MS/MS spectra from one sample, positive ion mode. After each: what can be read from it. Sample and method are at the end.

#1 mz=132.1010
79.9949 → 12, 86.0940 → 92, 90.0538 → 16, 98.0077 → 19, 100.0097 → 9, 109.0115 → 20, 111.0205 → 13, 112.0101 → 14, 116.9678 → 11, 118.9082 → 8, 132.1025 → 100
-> The ion is C6H14NO2+. This scan alone may not settle the call. Elutes at 7.5 min.

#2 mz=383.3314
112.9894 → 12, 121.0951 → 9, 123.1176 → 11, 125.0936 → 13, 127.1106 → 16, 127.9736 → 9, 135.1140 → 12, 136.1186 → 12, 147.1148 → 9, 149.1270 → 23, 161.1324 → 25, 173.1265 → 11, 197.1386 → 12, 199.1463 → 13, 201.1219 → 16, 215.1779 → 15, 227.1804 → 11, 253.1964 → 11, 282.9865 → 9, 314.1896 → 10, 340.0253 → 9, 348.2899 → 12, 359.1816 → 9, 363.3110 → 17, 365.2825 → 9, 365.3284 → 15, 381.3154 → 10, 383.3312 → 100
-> Tentative composition C27H43O+. This scan alone may not settle the call. Elutes at 7.5 min.

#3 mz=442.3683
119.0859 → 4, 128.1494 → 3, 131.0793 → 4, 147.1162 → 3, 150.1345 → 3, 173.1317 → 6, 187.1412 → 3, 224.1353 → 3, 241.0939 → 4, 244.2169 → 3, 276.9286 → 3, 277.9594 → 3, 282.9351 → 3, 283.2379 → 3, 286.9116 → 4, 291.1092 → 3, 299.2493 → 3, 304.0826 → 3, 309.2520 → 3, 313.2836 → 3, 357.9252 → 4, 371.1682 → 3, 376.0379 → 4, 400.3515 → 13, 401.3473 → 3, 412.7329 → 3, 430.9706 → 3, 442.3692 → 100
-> Low-mass fragments fit 173.1317 C13H17+, 147.1162 C11H15+. Elutes at 7.5 min.

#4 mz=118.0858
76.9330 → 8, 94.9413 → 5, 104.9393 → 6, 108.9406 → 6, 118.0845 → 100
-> The ion is C5H12NO2+. Elutes at 7.5 min.

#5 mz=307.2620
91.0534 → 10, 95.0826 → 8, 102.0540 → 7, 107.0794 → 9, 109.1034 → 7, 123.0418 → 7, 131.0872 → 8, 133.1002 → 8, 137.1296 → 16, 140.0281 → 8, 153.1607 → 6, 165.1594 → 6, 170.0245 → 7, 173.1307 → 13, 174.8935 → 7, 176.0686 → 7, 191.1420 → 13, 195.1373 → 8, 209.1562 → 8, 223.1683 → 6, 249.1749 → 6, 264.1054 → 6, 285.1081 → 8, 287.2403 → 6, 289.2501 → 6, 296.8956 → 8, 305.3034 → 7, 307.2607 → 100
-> Tentative composition C20H35O2+. Elutes at 7.5 min.

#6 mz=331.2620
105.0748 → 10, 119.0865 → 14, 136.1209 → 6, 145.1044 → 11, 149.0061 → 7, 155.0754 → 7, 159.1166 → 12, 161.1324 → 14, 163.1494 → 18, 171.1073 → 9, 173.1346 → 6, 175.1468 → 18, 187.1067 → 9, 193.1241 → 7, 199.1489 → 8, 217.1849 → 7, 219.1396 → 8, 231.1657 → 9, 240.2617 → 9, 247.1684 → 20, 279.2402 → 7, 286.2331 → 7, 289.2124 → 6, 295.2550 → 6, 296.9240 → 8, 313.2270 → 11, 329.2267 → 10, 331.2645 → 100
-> Low-mass fragments fit 161.1324 C12H17+, 159.1166 C12H15+. Elutes at 7.6 min.

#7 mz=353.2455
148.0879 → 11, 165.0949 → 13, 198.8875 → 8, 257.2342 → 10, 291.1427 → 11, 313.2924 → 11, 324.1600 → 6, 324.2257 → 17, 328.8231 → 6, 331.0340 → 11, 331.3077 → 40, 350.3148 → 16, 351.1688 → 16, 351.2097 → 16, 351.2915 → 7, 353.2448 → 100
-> The ion is C22H34NaO2+. This ion alone may not settle the call. Elutes at 7.6 min.

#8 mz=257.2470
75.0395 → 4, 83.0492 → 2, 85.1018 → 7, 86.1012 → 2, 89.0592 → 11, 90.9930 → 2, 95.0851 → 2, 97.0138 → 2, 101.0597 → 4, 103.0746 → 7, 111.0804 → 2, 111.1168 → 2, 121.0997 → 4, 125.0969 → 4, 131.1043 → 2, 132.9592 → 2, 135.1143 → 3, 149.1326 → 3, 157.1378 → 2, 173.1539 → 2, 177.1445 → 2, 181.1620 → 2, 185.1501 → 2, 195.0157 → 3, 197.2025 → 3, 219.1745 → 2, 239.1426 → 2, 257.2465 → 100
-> The ion is C16H33O2+. Elutes at 7.7 min.

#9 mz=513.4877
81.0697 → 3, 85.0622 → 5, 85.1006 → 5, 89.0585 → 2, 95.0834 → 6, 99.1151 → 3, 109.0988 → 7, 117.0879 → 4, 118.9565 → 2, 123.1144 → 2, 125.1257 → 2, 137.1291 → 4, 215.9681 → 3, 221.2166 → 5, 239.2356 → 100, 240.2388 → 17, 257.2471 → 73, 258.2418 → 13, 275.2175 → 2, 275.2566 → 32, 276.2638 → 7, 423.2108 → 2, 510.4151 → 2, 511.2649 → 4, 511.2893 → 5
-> The ion is C32H65O4+. This scan alone may not settle the call. Confidence 0.93. Elutes at 7.7 min.
Assigned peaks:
- 275.2566: C16H35O3+
- 257.2471: C16H33O2+
- 239.2356: C16H31O+
- 85.1006: C6H13+

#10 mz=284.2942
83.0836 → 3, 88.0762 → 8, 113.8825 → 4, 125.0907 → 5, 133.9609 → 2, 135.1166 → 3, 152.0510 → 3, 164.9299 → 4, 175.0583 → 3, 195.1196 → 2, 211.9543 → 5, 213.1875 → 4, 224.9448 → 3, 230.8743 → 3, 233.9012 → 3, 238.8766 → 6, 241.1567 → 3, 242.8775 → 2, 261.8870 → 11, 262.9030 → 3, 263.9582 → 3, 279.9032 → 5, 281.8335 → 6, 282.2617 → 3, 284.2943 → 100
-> Ion C18H38NO+, likely [M+H]+ of C18H37NO; structure open. Elutes at 7.8 min.

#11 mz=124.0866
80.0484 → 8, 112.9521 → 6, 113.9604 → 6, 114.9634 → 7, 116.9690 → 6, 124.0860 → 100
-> Ion C6H10N3+, likely [M+H]+ of C6H9N3; structure open. Elutes at 7.8 min.

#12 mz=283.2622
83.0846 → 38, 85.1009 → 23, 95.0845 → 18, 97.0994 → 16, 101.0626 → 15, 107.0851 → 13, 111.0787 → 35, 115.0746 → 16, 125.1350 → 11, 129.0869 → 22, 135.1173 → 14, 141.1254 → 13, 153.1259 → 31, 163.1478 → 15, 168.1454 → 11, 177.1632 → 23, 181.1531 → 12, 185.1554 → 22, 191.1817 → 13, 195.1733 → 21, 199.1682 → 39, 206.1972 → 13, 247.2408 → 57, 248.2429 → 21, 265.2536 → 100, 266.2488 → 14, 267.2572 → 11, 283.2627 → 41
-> The ion is C18H35O2+. Elutes at 7.9 min.

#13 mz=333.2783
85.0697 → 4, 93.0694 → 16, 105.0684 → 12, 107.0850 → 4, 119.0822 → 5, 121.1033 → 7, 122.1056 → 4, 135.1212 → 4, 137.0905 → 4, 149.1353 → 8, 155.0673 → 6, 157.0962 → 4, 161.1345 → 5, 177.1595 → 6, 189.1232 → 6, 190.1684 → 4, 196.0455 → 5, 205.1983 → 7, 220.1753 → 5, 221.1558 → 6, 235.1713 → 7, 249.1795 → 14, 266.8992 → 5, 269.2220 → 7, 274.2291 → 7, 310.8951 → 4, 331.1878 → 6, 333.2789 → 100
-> The ion is C22H37O2+. Elutes at 8.0 min.

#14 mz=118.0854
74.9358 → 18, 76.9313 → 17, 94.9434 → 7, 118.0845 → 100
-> Tentative composition C5H12NO2+. This scan alone may not settle the call. Elutes at 8.0 min.

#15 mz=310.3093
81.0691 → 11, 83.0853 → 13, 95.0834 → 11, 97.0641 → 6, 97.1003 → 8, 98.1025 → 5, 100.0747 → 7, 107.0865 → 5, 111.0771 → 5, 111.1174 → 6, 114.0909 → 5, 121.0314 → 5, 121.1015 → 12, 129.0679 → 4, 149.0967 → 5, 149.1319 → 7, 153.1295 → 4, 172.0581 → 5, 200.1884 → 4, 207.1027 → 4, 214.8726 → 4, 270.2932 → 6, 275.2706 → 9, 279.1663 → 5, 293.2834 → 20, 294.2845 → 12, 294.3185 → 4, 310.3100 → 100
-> A weak lead: FA 20:1 amide, C20H39NO, [M+H]+. Elutes at 8.1 min.

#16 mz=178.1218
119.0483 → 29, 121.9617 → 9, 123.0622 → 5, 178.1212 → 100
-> Tentative composition C11H16NO+. Confidence 0.88. Elutes at 8.2 min.
Assigned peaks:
- 178.1212: C11H16NO+ precursor
- 119.0483: C8H7O+

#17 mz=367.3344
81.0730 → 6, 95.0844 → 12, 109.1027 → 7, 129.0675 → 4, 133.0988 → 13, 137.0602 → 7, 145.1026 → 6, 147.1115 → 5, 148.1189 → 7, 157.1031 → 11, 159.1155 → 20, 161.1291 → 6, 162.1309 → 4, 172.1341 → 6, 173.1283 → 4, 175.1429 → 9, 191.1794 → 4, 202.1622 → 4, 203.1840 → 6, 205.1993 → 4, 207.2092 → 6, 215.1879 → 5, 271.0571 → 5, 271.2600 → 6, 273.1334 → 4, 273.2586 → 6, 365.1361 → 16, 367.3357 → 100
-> Tentative composition C27H43+. Elutes at 8.2 min.

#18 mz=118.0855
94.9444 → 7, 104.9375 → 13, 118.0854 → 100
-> Tentative composition C5H12NO2+. This scan alone may not settle the call. Elutes at 8.6 min.

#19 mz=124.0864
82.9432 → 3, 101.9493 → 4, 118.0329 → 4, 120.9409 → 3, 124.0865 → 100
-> Tentative composition C6H10N3+. Elutes at 8.9 min.

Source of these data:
Sample origin: Mus musculus
Mass spectrometer: Bruker impact HD (Q-TOF)
Study design: Untargeted metabolomics of maternal and fetal samples from mice at embryonic day 15.5 in a maternal immune stimulation (MIA) pregnancy model.
This injection: time: embryonic day 15.5
Dataset: Maternal and fetal metabolites during MIA (mosue) E15.5
